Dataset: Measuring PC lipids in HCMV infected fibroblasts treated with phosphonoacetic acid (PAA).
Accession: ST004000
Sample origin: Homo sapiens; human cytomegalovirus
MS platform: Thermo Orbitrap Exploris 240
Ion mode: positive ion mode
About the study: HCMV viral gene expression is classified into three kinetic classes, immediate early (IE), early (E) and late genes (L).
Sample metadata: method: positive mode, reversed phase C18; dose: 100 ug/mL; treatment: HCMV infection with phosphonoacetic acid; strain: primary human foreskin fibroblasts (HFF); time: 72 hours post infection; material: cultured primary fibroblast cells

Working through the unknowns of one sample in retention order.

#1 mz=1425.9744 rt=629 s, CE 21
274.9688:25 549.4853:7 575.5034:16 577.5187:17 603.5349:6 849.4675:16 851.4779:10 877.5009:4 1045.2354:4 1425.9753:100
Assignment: Best ion formula, uncertain: C77H144NaO17P2+. Another ion of the same compound would help confirm this.

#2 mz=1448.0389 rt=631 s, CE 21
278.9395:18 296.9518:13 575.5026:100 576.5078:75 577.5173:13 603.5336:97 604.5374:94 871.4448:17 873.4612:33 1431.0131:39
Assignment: Ion formula C79H150NO17P2+; adduct and structure open. The selected precursor is its M+1 isotope peak.

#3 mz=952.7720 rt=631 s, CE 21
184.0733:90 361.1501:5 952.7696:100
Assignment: A weak lead: PC 48:3, C56H106NO8P, [M+H]+. This scan alone may not settle the call.
Peak assignments: m/z 184.0733 C5H15NO4P+; m/z 952.7696 C56H107NO8P+ (precursor)

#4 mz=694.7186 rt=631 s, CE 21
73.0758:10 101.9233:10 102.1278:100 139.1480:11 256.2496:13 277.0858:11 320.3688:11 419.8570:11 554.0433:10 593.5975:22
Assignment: Formula candidates: C44H92N3O2+, score 0.13. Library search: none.

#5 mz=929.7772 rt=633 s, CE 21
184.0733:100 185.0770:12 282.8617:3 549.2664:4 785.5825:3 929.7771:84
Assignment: Probably PC 46:1, C54H106NO8P, as [M+H]+. The selected precursor is its M+1 isotope peak.

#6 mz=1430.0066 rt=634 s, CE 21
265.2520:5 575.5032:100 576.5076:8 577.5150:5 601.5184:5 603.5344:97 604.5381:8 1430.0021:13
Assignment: Ion formula C79H147O17P2+; adduct and structure open. Some main peaks are unassigned, so the spectrum may be mixed.

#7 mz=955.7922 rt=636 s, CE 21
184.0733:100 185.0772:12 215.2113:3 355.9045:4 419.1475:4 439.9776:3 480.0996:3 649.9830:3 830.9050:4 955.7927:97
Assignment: C56H109NO8P+; most likely C56H108NO8P as [M+H]+. No structure assigned. The selected precursor is its M+1 isotope peak.

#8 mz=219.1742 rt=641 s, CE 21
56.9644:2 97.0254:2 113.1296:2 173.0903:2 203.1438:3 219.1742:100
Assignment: Best ion formula, uncertain: C15H23O+.

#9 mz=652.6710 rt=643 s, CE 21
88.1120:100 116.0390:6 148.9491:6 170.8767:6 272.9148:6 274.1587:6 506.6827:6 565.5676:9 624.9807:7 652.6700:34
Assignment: Formula candidates: C41H86N3O2+, score 0.29. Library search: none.

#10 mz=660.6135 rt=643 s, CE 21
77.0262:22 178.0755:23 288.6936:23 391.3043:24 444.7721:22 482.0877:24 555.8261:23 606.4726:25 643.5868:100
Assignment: Precursor loses NH3 to 643.5868. Formula candidates: C39H82NO6+, score 0.81. If right, neutral C39H78O6, [M+NH4]+. If C39H82NO6+: assigned ions: 643.5868 C39H79O6+, 391.3043 C21H43O6+. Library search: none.

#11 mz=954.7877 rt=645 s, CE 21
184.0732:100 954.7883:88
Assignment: Best ion formula, uncertain: C56H109NO8P+. Likely class: Glycerophospholipids.
Peak assignments: m/z 184.0732 C5H15NO4P+; m/z 954.7883 C56H109NO8P+ (precursor)

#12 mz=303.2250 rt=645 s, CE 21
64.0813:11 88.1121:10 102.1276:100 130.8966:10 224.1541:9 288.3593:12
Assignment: No formula scored well. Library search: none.

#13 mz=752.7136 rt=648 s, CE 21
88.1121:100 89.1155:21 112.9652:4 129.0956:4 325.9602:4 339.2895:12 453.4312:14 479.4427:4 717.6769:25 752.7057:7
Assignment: Formula candidates: C47H94NO5+, score 0.79. If C47H94NO5+: fragment formulas: 717.6769 C47H89O4+, 453.4312 C29H57O3+, 339.2895 C21H39O3+. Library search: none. The spectrum may be mixed.

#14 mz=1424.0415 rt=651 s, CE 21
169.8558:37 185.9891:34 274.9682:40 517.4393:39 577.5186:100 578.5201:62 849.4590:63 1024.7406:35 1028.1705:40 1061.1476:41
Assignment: Best ion formula, uncertain: C77H150NO17P2+. The selected precursor is its M+1 isotope peak.

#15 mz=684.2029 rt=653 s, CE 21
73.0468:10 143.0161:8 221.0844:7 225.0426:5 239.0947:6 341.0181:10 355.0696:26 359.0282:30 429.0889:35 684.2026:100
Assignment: Reads as siloxane background ion.

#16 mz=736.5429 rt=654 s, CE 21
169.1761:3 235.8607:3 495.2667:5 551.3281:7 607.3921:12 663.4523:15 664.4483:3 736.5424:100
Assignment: Formula candidates: C46H75NO4P+, score 0.33. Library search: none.

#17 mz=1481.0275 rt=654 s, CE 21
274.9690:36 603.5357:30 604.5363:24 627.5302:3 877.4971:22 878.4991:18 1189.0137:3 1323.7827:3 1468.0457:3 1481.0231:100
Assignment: Best ion formula, uncertain: C81H150NaO17P2+. The selected precursor is its M+1 isotope peak.

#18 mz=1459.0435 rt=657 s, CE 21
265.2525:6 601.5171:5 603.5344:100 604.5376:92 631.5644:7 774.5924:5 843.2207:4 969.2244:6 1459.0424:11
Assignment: Best ion formula, uncertain: C81H151O17P2+. The selected precursor is its M+1 isotope peak.

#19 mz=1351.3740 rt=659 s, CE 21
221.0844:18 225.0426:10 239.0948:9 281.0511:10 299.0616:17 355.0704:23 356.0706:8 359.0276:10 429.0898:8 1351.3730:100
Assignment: No formula scored well. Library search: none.

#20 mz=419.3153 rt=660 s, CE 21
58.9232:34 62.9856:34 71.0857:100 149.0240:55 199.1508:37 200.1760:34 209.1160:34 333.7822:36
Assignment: Best ion formula, uncertain: C26H43O4+.

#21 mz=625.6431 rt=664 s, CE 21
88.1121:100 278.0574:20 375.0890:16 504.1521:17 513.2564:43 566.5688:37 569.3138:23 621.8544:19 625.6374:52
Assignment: Precursor loses C3H9N to 566.5688. No formula scored well. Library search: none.

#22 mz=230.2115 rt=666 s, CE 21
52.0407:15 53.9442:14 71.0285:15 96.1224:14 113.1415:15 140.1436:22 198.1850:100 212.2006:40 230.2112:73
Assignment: C13H28NO2+; most likely C13H27NO2 as [M+H]+. No structure assigned.
Peak assignments: m/z 140.1436 C9H18N+ (C4H10O2 lost); m/z 198.1850 C12H24NO+ (CH4O lost); m/z 212.2006 C13H26NO+ (H2O lost); m/z 230.2112 C13H28NO2+ (precursor)

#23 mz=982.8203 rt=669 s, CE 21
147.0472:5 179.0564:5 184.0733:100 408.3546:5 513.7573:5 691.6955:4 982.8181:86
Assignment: Best ion formula, uncertain: C58H113NO8P+.
Peak assignments: m/z 184.0733 C5H15NO4P+; m/z 691.6955 C46H91O3+; m/z 982.8181 C58H113NO8P+ (precursor)

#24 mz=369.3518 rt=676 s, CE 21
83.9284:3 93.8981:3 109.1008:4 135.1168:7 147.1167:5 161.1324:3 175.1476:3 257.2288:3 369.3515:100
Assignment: [M+H-H2O]+ of C27H46O; a weak lead is Cholesterol, CC(C)CCCC(C)C1CCC2C3CC=C4CC(O)CCC4(C)C3CCC12C or something close to it. Likely class: Steroids and steroid derivatives.
Ranked candidates: Cholesterol, CC(C)CCCC(C)C1CCC2C3CC=C4CC(O)CCC4(C)C3CCC12C as [M+H-H2O]+: 6%; 5-beta-cholestan-3-beta,6-beta-diol, CC(C)CCCC(C)C1CCC2C3CC(O)C4CC(O)CCC4(C)C3CCC12C as [M+H-2H2O]+: 5%; CC(C)CCCC(C)C1C(O)CC2C3CC=C4CCCCC4(C)C3CCC21C as [M+H-H2O]+: 4%; CCCCCCC(C)C1CCC2C3CC=C4CC(O)CCC4(C)C3CCC12C as [M+H-H2O]+: 3%; other: 82%
Peak assignments: m/z 109.1008 C8H13+; m/z 135.1168 C10H15+; m/z 147.1167 C11H15+; m/z 161.1324 C12H17+; m/z 175.1476 C13H19+; m/z 369.3515 C27H45+ (precursor)

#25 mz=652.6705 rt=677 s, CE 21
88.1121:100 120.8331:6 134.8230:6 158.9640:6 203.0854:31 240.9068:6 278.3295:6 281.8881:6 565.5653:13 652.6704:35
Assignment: Formula candidates: C41H86N3O2+, score 0.31. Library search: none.

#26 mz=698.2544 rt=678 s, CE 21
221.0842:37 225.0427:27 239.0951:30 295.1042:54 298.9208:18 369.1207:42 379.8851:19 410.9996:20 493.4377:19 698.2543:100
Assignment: Reads as siloxane background ion. This scan alone may not settle the call.

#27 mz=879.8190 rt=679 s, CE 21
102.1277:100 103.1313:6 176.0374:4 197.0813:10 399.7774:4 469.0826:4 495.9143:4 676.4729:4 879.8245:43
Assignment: Best ion formula, uncertain: C55H108NO6+. The selected precursor is its M+1 isotope peak.

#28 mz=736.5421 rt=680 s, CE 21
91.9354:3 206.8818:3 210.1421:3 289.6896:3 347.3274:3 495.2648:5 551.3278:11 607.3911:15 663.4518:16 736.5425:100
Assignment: Formula candidates: C48H70N3O3+, score 0.10. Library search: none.

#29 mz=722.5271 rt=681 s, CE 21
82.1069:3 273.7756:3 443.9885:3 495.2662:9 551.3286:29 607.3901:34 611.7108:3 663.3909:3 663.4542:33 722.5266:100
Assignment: Precursor loses C3H9N to 663.4542. Formula candidates: C45H73NO4P+, score 0.47. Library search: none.

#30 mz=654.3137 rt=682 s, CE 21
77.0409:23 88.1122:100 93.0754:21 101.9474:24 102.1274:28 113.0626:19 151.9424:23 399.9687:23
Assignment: No formula scored well. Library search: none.

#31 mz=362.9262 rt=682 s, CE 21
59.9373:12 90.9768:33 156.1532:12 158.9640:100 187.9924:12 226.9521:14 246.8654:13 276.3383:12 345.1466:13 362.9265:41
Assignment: Reads as inorganic or metal-containing ion.

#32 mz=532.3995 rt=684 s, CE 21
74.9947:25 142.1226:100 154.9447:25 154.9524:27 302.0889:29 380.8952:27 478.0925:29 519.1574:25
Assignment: Formula candidates: C32H54NO5+, score 0.43. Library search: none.

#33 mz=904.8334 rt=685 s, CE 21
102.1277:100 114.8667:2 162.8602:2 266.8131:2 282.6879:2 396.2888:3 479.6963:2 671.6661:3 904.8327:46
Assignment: Best ion formula, uncertain: C57H110NO6+.

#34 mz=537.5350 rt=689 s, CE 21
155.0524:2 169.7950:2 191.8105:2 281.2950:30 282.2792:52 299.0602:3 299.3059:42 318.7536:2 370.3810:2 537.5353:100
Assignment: Likely N-[2-(hexadecanoylamino)ethyl]hexadecanamide, CCCCCCCCCCCCCCCC(=O)NCCNC(=O)CCCCCCCCCCCCCCC or a close isomer (C34H68N2O2, [M+H]+). Likely class: Fatty Acyls.
Ranked candidates for C34H68N2O2 [M+H]+: N-[2-(hexadecanoylamino)ethyl]hexadecanamide, CCCCCCCCCCCCCCCC(=O)NCCNC(=O)CCCCCCCCCCCCCCC: 72%; 2-hexyl-N-[2-(2-hexyldecanoylamino)ethyl]decanamide, CCCCCCCCC(CCCCCC)C(=O)NCCNC(=O)C(CCCCCC)CCCCCCCC: 4%; other: 24%
Peak assignments: m/z 281.2950 C18H37N2+; m/z 282.2792 C18H36NO+; m/z 299.3059 C18H39N2O+; m/z 537.5353 C34H69N2O2+ (precursor)
